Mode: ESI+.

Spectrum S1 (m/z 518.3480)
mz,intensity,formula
128.0695,4,
197.1198,3,
227.1779,3,
242.1111,4,
303.2317,5,C20H31O2+
482.3257,4,
500.3364,100,C30H46NO5+
501.3381,30,
502.3416,4,
518.3467,44,C30H48NO6+ (precursor)
-> Tentative composition C30H48NO6+. RT 342 s.

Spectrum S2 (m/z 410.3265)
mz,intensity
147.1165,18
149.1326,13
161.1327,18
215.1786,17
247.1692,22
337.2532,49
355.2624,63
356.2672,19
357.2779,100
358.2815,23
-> Deoxycholic acid, CC(CCC(=O)O)C1CCC2C3CCC4CC(O)CCC4(C)C3CC(O)C12C or a close isomer (C24H40O4, [M+NH4]+). RT 359 s.

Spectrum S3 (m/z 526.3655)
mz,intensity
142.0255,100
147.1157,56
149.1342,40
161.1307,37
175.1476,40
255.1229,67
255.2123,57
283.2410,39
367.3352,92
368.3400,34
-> Tentative composition C29H53NO5P+. This scan alone may not settle the call. RT 352 s.

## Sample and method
Source: Mus musculus
MS platform: impact
Extract: methanol-water (1:1)
Health: healthy
Material: caecum tissue
Method: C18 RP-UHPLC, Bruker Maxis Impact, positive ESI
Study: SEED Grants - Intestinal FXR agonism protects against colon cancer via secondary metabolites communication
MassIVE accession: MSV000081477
